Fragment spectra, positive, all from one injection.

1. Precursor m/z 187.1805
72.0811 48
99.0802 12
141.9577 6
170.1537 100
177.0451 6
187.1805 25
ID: [M+H]+ of C10H22N2O; a weak lead is putrescine-C6:0, CCCCCC(=O)NCCCCN or something close to it. This structure is predicted, not taken from a compound database. Retention time: 2.0 min.
Peaks: 72.0811 = C4H10N+; 99.0802 = C6H11O+ (C4H12N2 lost); 170.1537 = C10H20NO+ (NH3 lost); 187.1805 = C10H23N2O+ (precursor)
Chance of each structure for C10H22N2O [M+H]+: putrescine-C6:0, CCCCCC(=O)NCCCCN (in silico) (60%); not listed (40%)

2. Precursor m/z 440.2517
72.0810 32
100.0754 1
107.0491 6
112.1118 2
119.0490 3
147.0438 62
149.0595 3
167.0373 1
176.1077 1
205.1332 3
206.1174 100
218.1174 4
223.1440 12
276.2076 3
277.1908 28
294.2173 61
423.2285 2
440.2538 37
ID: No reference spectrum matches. Ranked ion formulas (unconfirmed): C19H39ClN3O6+ 0.13. By mass alone: 107.0491 C7H7O+, 72.0810 C4H10N+. Retention time: 2.7 min.

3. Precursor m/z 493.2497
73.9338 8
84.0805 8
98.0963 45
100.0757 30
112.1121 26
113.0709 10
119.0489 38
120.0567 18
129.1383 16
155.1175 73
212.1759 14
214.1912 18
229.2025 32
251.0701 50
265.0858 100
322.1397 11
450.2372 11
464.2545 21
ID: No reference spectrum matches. No formula scored well. By mass alone: 155.1175 C8H15N2O+, 129.1383 C7H17N2+, 113.0709 C5H9N2O+, 112.1121 C7H14N+, 100.0757 C5H10NO+, 98.0963 C6H12N+, 84.0805 C5H10N+. Retention time: 2.9 min.

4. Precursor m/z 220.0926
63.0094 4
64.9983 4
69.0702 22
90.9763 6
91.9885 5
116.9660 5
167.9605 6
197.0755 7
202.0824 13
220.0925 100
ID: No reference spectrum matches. No formula scored well. Neutral losses: H2O to 202.0824. Retention time: 3.6 min.

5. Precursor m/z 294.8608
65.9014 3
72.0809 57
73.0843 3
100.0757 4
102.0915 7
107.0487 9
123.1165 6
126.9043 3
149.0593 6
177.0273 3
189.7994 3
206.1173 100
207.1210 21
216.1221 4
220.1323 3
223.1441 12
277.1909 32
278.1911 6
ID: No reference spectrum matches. No formula scored well. By mass alone: 72.0809 C4H10N+. Retention time: 3.0 min.

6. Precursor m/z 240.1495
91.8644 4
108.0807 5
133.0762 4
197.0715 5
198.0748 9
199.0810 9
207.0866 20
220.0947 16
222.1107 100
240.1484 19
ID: Tentative composition C15H18N3+. Much of the strong signal is not assigned to this ion. Retention time: 3.2 min.

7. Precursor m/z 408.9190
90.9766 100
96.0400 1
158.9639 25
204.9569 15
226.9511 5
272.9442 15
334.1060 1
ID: Likely inorganic or metal-containing ion. Retention time: 0.3 min.

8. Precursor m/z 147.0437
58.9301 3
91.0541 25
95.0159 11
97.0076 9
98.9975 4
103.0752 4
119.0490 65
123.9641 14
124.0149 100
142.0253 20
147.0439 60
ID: The ion is C9H7O2+. Retention time: 2.5 min.

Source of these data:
Source given for the study: environmental samples
Instrument: Q Exactive
Run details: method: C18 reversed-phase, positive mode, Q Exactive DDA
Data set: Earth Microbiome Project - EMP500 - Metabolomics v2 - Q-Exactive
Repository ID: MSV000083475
